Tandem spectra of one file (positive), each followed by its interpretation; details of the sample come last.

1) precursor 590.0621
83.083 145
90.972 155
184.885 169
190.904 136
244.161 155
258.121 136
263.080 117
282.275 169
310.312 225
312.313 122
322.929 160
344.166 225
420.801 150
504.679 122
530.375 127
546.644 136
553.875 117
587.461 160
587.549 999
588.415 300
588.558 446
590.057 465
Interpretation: Reads as inorganic or metal-containing ion. A better scan would help confirm this. Confidence 0.62. Observed at 525 s.

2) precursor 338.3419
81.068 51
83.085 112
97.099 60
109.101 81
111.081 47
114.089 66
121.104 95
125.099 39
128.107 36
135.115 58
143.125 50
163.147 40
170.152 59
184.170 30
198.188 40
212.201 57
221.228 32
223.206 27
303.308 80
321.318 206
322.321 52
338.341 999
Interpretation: Ion formula C22H44NO+; adduct and structure open. Observed at 495 s.

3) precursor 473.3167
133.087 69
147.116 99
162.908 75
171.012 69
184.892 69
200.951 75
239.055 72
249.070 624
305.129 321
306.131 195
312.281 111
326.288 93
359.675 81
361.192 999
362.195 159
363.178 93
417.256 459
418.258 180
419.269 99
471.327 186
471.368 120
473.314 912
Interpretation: Ion C29H46O3P+, likely [M+H]+ of C29H45O3P; structure open. Likely class: Benzene and substituted derivatives. A better scan would help confirm this. Confidence 0.71. Observed at 493 s.
Ranked candidates for C29H45O3P [M+H]+: bis(2,4-ditert-butylphenyl) methyl phosphite, COP(Oc1ccc(C(C)(C)C)cc1C(C)(C)C)Oc1ccc(C(C)(C)C)cc1C(C)(C)C (17%) | CC(C)(C)c1ccc(OP(C)(=O)Oc2ccc(C(C)(C)C)cc2C(C)(C)C)c(C(C)(C)C)c1 (15%) | none of these (68%)

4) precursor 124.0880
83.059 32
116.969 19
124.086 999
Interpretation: Best ion formula, uncertain: C6H10N3+. Confidence 0.56. Observed at 504 s.

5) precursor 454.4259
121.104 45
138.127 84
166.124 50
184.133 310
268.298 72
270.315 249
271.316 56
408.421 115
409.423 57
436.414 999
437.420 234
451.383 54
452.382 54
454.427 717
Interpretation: [M+H]+ of C28H55NO3; a weak lead is 10-(octadecylamino)-10-oxodecanoic acid, CCCCCCCCCCCCCCCCCCNC(=O)CCCCCCCCC(=O)O or something close to it. Likely class: Fatty Acyls. Confidence 0.64. Observed at 494 s.
Ranked candidates for C28H55NO3 [M+H]+: 10-(octadecylamino)-10-oxodecanoic acid, CCCCCCCCCCCCCCCCCCNC(=O)CCCCCCCCC(=O)O (64%) | none of these (36%)

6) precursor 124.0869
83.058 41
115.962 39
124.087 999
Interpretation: Best ion formula, uncertain: C6H10N3+. A better scan would help confirm this. Observed at 483 s.

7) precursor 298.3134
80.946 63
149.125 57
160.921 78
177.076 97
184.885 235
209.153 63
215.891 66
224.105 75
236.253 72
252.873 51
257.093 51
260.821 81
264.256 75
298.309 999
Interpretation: Best ion formula, uncertain: C19H40NO+. A better scan would help confirm this. Observed at 485 s.

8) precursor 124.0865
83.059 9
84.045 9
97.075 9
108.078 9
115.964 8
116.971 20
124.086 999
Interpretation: Ion formula C6H10N3+; adduct and structure open. A better scan would help confirm this. Observed at 511 s.

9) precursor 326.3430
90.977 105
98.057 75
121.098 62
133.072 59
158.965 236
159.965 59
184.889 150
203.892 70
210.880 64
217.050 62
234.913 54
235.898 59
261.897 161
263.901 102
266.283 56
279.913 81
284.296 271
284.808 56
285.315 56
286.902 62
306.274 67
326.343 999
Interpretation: Best ion formula, uncertain: C21H44NO+. A better scan would help confirm this. Observed at 499 s.

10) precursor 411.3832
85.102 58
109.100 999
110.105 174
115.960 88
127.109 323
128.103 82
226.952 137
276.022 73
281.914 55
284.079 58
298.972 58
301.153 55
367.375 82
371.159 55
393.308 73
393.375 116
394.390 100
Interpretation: Best ion formula, uncertain: C26H51O3+. A better scan would help confirm this. Observed at 494 s.

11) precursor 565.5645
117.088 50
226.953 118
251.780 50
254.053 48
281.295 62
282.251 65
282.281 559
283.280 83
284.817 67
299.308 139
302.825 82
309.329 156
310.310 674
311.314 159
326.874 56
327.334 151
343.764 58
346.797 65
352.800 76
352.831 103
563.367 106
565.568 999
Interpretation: Best ion formula, uncertain: C36H73N2O2+. Confidence 0.58. Observed at 529 s.
Ranked candidates for C36H72N2O2 [M+H]+: N-[2-(hexadecanoylamino)ethyl]octadecanamide, CCCCCCCCCCCCCCCCCC(=O)NCCNC(=O)CCCCCCCCCCCCCCC (21%) | N-[4-(hexadecanoylamino)butyl]hexadecanamide, CCCCCCCCCCCCCCCC(=O)NCCCCNC(=O)CCCCCCCCCCCCCCC (8%) | none of these (71%)

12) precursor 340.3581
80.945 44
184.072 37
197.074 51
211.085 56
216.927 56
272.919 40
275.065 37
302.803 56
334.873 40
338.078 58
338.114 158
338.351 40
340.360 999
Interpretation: Best ion formula, uncertain: C22H46NO+. A better scan would help confirm this. Observed at 507 s.

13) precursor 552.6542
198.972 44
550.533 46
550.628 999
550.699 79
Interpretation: Reads as inorganic or metal-containing ion. A better scan would help confirm this. Confidence 0.71. Observed at 512 s.

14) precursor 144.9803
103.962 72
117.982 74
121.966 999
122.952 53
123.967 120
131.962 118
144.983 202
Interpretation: Reads as inorganic or metal-containing ion. A better scan would help confirm this. Confidence 0.65. Observed at 502 s.

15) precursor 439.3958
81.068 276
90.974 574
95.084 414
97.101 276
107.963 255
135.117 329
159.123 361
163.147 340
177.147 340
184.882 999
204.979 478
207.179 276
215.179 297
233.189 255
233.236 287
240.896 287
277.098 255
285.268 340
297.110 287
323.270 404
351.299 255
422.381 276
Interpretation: Best ion formula, uncertain: C31H51O+. A better scan would help confirm this. Observed at 527 s.

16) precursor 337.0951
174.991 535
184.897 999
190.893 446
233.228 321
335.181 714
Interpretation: Best ion formula, uncertain: C16H18ClN2O4+. Observed at 516 s.

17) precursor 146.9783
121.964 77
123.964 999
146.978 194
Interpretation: Reads as inorganic or metal-containing ion. Confidence 0.80. Observed at 536 s.

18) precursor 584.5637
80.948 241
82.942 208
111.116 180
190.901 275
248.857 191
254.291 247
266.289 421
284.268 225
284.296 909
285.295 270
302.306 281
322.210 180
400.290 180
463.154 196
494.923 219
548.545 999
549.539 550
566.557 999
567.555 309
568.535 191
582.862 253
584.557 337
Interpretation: Ion formula C36H74NO4+; adduct and structure open. A better scan would help confirm this. Much of the strong signal is not assigned to this ion. Observed at 533 s.

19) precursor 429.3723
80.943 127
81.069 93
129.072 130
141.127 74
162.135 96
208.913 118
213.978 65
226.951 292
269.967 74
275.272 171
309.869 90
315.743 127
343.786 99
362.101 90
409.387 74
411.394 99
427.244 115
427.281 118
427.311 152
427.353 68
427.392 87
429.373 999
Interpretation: Best ion formula, uncertain: C29H49O2+. A better scan would help confirm this. Observed at 506 s.

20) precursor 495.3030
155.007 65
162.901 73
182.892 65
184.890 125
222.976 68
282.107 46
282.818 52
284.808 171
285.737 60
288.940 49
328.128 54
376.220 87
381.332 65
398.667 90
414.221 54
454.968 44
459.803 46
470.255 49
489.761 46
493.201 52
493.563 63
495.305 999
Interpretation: Best ion formula, uncertain: C29H45NaO3P+. This ion alone may not settle the call. Observed at 493 s.

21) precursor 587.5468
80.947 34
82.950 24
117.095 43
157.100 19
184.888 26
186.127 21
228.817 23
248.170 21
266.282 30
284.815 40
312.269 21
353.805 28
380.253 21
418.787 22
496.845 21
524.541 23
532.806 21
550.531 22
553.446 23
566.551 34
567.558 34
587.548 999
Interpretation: Best ion formula, uncertain: C36H72N2NaO2+. This ion alone may not settle the call. Observed at 530 s.

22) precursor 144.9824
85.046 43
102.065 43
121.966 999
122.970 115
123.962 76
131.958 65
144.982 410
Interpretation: Reads as inorganic or metal-containing ion. Confidence 0.80. Observed at 504 s.

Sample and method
Source: Homo sapiens
MS platform: impact
Preparation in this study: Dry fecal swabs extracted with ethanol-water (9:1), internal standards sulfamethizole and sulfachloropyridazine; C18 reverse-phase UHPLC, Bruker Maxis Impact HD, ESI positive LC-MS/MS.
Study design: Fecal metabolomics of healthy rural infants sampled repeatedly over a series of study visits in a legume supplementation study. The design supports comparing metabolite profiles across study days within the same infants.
Material: feces
Time: day 12
Extract: ethanol-water (9:1)
Clinical group: healthy
Method: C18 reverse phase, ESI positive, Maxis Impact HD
Dataset: Malawi Legume Study
MassIVE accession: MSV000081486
